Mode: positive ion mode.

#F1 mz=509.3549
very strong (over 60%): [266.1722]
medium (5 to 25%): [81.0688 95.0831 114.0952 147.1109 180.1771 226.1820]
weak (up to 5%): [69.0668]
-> Ion formula probably C26H50N2NaO6+. Another ion of the same compound would help confirm this. tR 20.1 min.

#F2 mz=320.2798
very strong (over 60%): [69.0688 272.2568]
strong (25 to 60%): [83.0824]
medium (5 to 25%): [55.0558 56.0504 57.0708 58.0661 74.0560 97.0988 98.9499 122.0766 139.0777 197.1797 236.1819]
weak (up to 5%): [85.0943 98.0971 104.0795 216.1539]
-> The ion is C17H38NO4+. A better scan would help confirm this. tR 21.1 min.

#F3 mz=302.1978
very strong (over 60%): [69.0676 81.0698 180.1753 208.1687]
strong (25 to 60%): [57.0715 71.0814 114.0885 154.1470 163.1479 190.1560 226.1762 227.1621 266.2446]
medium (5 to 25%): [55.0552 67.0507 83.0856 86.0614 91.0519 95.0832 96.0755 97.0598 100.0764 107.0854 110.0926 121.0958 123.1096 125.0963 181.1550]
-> Losses from the precursor: C2H5NO2 to 227.1621. Fragment formulas: 180.1753 C12H22N+, 81.0698 C6H9+. The ion is C15H28NO5+. tR 21.5 min.

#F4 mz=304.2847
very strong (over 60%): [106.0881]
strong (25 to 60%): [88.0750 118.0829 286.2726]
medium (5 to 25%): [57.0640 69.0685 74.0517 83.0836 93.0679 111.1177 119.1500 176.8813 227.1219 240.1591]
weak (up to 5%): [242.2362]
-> Losses from the precursor: H2O to 286.2726. Ion formula probably C17H38NO3+. A better scan would help confirm this. Some main peaks are unassigned, so the spectrum may be mixed. tR 22.0 min.

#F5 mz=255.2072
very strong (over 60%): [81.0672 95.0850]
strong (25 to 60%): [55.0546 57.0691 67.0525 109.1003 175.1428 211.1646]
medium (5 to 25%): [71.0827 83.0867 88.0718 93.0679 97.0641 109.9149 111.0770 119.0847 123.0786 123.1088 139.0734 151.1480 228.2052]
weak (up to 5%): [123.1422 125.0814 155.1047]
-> Fragment formulas: 175.1428 C8H19N2O2+, 109.1003 C8H13+, 95.0850 C7H11+, 67.0525 C5H7+, 57.0691 C4H9+, 55.0546 C4H7+. Ion formula probably C14H27N2O2+. tR 21.7 min.

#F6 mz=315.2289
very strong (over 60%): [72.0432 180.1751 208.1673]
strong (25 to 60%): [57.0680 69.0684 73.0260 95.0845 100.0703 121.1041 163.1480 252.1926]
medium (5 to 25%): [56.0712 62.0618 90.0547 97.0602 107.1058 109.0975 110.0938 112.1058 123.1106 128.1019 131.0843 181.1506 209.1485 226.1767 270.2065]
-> Losses from the precursor: CH3NO to 270.2065. Likely formula C16H30N2O4 ([M+H]+, ion C16H31N2O4+). A better scan would help confirm this. tR 20.1 min.

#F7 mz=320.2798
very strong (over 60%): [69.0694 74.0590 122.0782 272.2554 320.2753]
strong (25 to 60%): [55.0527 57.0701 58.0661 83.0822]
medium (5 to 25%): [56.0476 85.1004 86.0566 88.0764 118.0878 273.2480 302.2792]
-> Main product ions: 272.2554 C16H34NO2+, 74.0590 C3H8NO+, 69.0694 C5H9+, 58.0661 C3H8N+. Ion formula probably C17H38NO4+. tR 20.4 min.

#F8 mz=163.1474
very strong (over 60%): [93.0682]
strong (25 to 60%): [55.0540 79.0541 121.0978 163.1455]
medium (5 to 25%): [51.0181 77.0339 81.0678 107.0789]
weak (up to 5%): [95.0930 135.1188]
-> Fragment formulas: 93.0682 C7H9+, 79.0541 C6H7+, 55.0540 C4H7+. Ion formula probably C12H19+. tR 20.1 min.

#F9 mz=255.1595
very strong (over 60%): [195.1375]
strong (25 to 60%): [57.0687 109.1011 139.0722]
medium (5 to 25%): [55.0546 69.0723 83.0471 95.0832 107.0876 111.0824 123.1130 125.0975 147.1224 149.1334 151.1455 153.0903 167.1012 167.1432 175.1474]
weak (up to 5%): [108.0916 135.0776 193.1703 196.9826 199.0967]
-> Losses from the precursor: C2H4O2 to 195.1375, C6H10O4 to 109.1011. Fragment formulas: 195.1375 C12H19O2+, 167.1432 C11H19O+, 153.0903 C9H13O2+, 149.1334 C11H17+, 109.1011 C8H13+, 57.0687 C4H9+. Likely formula C14H22O4 ([M+H]+, ion C14H23O4+). tR 22.1 min.

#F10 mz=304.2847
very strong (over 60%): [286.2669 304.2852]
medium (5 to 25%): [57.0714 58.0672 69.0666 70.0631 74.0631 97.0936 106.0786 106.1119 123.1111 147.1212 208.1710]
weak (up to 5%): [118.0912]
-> The ion is C17H38NO3+. A better scan would help confirm this. Some main peaks are unassigned, so the spectrum may be mixed. tR 20.6 min.

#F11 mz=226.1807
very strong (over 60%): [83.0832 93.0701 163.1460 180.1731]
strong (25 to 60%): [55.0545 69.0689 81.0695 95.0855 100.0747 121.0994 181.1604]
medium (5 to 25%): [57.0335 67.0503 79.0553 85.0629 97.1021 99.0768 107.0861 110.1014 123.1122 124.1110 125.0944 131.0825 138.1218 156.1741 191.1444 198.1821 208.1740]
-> Losses from the precursor: CH2O2 to 180.1731. Main product ions: 180.1731 C12H22N+, 163.1460 C12H19+. The ion is C13H24NO2+. tR 20.1 min.

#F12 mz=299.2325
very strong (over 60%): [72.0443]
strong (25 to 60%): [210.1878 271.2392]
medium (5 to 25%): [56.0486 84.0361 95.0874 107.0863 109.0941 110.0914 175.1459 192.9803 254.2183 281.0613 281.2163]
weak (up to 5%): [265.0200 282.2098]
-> Fragments with one fitting formula: 107.0863 C8H11+, 72.0443 C3H6NO+, 56.0486 C3H6N+. tR 21.4 min.

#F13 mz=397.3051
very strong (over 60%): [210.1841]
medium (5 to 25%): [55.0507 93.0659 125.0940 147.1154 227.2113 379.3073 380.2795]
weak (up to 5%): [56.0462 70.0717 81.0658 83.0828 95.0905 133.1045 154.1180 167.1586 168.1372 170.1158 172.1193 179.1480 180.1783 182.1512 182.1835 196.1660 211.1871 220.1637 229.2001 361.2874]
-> The ion is C22H41N2O4+. A better scan would help confirm this. tR 21.4 min.
Candidates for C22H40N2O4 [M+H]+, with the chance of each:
  0.11 2-[[(Z)-13-(heptanoylamino)tridec-8-enoyl]amino]acetic acid, CCCCCCC(=O)NCCCCC=CCCCCCCC(=O)NCC(=O)O
  0.89 none of these

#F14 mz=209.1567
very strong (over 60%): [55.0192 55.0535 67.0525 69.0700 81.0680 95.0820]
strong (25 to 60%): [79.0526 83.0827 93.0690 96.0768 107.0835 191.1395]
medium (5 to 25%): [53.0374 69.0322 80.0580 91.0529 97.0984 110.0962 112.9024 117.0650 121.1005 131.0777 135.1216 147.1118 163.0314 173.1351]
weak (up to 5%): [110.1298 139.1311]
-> Fragments with one fitting formula: 55.0192 C3H3O+. tR 20.3 min.

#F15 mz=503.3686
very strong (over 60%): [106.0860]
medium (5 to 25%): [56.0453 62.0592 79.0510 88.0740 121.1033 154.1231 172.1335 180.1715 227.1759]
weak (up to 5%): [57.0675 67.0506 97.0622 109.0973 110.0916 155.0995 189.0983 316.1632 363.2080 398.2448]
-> Fragments with one fitting formula: 154.1231 C9H16NO+, 106.0860 C4H12NO2+, 88.0740 C4H10NO+. tR 21.5 min.

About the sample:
Sample origin: Vibrio cholerae
Acquired on: 6530A Q-TOF LC/MS
Preparation in this study: Cells washed with PBS, extracted with methanol:acetonitrile:ethyl acetate (1:1:1) by sonication, resuspended in water:acetonitrile 80:20. Nano-LC C18 with Q-TOF 6530 in positive mode, data-dependent MS2.
This injection: medium: Lysogeny Broth; strain: O1 El Tor A1552 smooth variant
Dataset: Vibrio cholerae in planktonic and biofilm growth modes exposed to Ag nanoparticles
Accession: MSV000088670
